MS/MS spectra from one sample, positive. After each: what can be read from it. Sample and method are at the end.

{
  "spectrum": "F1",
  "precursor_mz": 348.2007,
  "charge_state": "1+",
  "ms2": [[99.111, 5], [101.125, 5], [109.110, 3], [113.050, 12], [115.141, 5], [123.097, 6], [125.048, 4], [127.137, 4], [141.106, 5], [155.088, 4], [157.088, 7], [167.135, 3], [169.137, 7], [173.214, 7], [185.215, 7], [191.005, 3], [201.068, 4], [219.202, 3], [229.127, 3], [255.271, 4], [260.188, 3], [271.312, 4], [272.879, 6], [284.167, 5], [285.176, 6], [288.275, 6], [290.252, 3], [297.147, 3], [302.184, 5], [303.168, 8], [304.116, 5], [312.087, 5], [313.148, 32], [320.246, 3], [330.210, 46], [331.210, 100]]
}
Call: Best ion formula, uncertain: C16H30NO7+. A better scan would help confirm this. Some main peaks are unassigned, so the spectrum may be mixed. Eluted at 1.9 min.

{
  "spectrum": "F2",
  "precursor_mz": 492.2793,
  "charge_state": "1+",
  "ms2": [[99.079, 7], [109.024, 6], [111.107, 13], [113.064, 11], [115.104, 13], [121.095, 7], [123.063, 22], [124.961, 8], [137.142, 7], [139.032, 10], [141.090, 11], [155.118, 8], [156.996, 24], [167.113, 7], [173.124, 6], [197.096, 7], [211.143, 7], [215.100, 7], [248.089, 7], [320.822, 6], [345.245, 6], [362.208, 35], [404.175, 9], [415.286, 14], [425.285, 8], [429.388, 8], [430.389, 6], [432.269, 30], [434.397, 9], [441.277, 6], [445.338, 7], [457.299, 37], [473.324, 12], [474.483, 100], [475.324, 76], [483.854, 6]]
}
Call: Composition C23H42NO10+; not identified further. A better scan would help confirm this. Some main peaks are unassigned, so the spectrum may be mixed. Eluted at 2.1 min.

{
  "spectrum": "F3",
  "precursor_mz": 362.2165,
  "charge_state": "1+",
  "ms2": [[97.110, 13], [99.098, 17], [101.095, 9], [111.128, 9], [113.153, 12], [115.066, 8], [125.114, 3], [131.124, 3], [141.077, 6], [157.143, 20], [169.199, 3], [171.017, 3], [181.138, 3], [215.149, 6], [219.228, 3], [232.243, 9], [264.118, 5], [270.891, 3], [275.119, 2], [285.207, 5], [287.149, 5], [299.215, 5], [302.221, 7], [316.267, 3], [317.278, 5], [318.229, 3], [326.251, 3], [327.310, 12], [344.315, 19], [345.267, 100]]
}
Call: Composition C17H32NO7+; not identified further. A better scan would help confirm this. Some main peaks are unassigned, so the spectrum may be mixed. Eluted at 2.1 min.

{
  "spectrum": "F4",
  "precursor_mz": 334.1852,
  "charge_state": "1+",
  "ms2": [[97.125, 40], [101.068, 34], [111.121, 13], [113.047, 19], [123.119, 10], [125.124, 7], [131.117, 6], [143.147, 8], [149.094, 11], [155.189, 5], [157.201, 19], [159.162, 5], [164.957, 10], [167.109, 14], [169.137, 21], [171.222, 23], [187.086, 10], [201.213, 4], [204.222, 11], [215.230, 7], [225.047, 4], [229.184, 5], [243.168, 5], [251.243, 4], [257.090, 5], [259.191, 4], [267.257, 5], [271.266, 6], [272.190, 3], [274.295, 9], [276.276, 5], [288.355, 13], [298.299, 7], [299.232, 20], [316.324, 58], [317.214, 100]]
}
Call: Composition C15H28NO7+; not identified further. A better scan would help confirm this. Some main peaks are unassigned, so the spectrum may be mixed. Eluted at 2.2 min.

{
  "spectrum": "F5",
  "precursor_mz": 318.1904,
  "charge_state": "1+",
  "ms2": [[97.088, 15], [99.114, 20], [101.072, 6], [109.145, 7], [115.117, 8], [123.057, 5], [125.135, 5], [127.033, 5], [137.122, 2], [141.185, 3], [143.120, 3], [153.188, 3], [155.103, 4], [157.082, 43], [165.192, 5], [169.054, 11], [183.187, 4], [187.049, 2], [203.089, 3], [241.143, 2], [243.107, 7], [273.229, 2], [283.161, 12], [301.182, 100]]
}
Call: Composition C15H28NO6+; not identified further. A better scan would help confirm this. Some main peaks are unassigned, so the spectrum may be mixed. Eluted at 2.2 min.

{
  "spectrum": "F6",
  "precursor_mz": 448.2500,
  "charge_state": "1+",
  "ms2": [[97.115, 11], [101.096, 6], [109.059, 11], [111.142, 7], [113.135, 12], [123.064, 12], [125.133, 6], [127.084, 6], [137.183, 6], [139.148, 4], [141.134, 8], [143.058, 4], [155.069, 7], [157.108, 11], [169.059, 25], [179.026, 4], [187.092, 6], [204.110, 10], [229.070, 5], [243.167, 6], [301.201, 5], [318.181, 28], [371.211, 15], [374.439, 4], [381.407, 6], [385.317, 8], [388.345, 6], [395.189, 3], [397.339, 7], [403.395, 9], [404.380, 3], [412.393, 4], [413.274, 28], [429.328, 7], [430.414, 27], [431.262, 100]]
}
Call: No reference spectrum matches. Formula: undetermined. By mass alone: 157.108 C6H13N4O+, 101.096 C6H13O+. Eluted at 2.2 min.

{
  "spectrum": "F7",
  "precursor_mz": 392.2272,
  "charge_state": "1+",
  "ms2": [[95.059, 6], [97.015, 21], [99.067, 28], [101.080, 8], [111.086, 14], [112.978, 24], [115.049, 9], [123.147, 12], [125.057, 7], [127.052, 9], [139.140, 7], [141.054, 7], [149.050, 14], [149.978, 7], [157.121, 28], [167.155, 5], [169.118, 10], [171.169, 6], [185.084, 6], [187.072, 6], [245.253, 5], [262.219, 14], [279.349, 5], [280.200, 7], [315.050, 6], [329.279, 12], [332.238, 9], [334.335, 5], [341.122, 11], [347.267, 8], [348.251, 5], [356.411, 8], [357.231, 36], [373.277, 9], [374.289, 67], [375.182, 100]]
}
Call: Best ion formula, uncertain: C18H34NO8+. A better scan would help confirm this. Some main peaks are unassigned, so the spectrum may be mixed. Eluted at 2.2 min.

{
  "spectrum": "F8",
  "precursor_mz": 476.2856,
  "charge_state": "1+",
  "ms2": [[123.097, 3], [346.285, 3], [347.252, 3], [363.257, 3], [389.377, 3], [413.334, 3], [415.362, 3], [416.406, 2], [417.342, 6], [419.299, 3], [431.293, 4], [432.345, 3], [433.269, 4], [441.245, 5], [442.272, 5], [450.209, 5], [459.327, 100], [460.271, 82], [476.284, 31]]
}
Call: Best ion formula, uncertain: C23H42NO9+. A better scan would help confirm this. Eluted at 2.3 min.

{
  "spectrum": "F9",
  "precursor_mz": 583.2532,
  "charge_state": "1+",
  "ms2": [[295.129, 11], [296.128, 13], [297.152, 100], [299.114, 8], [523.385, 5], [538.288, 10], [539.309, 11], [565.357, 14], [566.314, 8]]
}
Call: Best ion formula, uncertain: C33H35N4O6+. A better scan would help confirm this. Eluted at 2.3 min.

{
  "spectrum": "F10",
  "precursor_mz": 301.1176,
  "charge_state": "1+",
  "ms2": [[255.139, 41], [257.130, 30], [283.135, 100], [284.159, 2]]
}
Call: Composition C16H17N2O4+; not identified further. A better scan would help confirm this. Some main peaks are unassigned, so the spectrum may be mixed. Eluted at 2.4 min.

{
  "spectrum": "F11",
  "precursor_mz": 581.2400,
  "ms2": [[227.118, 1], [251.117, 5, "C16H15N2O+"], [253.097, 42, "C15H13N2O2+"], [295.107, 59, "C17H15N2O3+"], [297.123, 34, "C17H17N2O3+"], [299.139, 2], [402.181, 10, "C24H24N3O3+"], [446.170, 2, "C25H24N3O5+"], [463.212, 12], [464.221, 2], [477.225, 2], [494.236, 1], [503.205, 1], [507.203, 2], [508.211, 6, "C32H30NO5+ (loss of CH3N3O)"], [519.240, 4, "C32H31N4O3+ (loss of CH2O3)"], [520.217, 1], [521.219, 4], [522.226, 35], [526.220, 1], [527.227, 4, "C30H31N4O5+ (loss of C3H2O)"], [535.233, 3, "C32H31N4O4+ (loss of CH2O2)"], [537.249, 48, "C32H33N4O4+ (loss of CO2)"], [548.367, 4], [549.367, 1], [563.228, 10, "C33H31N4O5+ (loss of H2O)"], [566.215, 1], [581.238, 100, "precursor"]]
}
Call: Likely formula C33H32N4O6 ([M+H]+, ion C33H33N4O6+). Class: Tetrapyrroles and derivatives. Confidence 0.75. Eluted at 2.4 min.

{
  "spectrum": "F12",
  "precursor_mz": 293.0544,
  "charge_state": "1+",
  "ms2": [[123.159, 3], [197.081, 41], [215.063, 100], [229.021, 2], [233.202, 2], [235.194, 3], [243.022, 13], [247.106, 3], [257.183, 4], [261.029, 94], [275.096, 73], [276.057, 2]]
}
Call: Likely inorganic or metal-containing ion. A better scan would help confirm this. Confidence 0.78. Eluted at 2.4 min.

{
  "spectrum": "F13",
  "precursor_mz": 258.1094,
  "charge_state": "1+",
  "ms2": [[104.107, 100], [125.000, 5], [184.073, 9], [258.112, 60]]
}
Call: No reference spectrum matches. Tentative formulas, best first: C8H21NO6P+, score 0.72; C10H21KNO4+, score 0.15; C13H17NNaO3+, score 0.08. Assuming C8H21NO6P+: main product ions: 184.073 C5H15NO4P+, 125.000 C2H6O4P+, 104.107 C5H14NO+. Eluted at 2.4 min.

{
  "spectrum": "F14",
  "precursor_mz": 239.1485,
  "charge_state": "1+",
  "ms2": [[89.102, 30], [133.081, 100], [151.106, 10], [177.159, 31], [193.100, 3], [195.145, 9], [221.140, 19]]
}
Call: Composition C10H23O6+; not identified further. A better scan would help confirm this. Some main peaks are unassigned, so the spectrum may be mixed. Eluted at 2.5 min.

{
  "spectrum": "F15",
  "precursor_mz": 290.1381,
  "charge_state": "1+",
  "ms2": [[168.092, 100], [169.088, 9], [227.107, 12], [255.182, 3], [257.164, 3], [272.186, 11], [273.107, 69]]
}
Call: Best ion formula, uncertain: C16H20NO4+. A better scan would help confirm this. Eluted at 2.5 min.

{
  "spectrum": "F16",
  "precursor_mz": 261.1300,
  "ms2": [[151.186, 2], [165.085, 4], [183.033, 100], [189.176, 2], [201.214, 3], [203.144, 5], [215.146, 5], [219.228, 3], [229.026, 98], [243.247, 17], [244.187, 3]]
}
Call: Composition C10H22NaO6+; not identified further. This ion alone may not settle the call. Some main peaks are unassigned, so the spectrum may be mixed. Eluted at 2.5 min.

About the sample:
Instrument: LTQ Velos ETD
Study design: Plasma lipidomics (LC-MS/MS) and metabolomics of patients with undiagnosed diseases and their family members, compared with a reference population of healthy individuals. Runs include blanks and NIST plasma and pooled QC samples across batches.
Run type: pooled QC
Method: LC-MS/MS lipidomics, positive mode
Data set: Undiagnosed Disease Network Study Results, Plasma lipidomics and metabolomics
